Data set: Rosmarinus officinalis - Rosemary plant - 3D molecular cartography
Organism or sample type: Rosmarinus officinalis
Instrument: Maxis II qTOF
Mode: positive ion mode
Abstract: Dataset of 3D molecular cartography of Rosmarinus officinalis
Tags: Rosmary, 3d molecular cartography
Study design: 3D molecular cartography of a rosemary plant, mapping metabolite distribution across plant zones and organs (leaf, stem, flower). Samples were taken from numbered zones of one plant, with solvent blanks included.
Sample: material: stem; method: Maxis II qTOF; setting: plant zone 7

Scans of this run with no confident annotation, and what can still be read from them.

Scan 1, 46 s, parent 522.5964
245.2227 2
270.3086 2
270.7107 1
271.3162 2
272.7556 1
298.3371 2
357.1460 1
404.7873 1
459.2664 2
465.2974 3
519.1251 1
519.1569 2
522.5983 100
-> Tentative composition C36H76N+.

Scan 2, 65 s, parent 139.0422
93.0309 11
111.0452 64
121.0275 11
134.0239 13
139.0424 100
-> Tentative composition C4H11O3S+.

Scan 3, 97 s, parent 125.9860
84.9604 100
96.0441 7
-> Likely calcium adduct ion: CaC3H4NO2+. This scan alone may not settle the call. Confidence 0.63.

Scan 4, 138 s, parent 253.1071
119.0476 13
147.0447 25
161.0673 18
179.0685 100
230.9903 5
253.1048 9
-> The ion is C13H17O5+. This scan alone may not settle the call.

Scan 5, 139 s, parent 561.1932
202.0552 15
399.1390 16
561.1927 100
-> Mass differences fit C6H10O5 to 399.1390. Tentative composition C26H34NaO12+. This scan alone may not settle the call. Confidence 0.69.
Structure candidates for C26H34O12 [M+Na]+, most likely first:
  11% Diosbulbinoside F, COC(=O)C1CC(O)CC2C1=C(OC1OC(CO)C(O)C(O)C1O)CC1C(=O)OC(c3ccoc3)CC12C
  89% other

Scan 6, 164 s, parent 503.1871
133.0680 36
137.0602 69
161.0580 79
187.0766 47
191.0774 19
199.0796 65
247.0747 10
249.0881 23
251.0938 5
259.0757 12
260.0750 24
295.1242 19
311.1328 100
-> The ion is C26H31O10+. This scan alone may not settle the call. Confidence 0.94.

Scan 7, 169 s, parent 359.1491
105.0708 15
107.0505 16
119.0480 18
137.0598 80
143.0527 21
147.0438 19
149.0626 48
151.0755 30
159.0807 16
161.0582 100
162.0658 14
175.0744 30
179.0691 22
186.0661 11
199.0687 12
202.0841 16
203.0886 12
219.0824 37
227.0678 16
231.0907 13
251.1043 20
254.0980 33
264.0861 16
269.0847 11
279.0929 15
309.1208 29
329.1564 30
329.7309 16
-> Ion C20H23O6+, likely [M+H]+ of C20H22O6; structure open.

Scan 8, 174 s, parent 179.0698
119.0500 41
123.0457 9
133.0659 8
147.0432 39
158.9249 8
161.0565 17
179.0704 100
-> Mass differences fit CH4O to 147.0432, C2H4O2 to 119.0500. [M+H]+ of C10H10O3; probably Coniferyl aldehyde, COc1cc(C=CC=O)ccc1O or a near isomer. Likely class: Phenols. Confidence 0.75.
Structure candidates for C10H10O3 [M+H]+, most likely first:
  47% Coniferyl aldehyde, COc1cc(C=CC=O)ccc1O
  7% 3-(3-hydroxy-4-methoxyphenyl)prop-2-enal, COc1ccc(C=CC=O)cc1O
  4% 3-(2-hydroxy-3-methoxyphenyl)prop-2-enal, COc1cccc(C=CC=O)c1O
  42% other
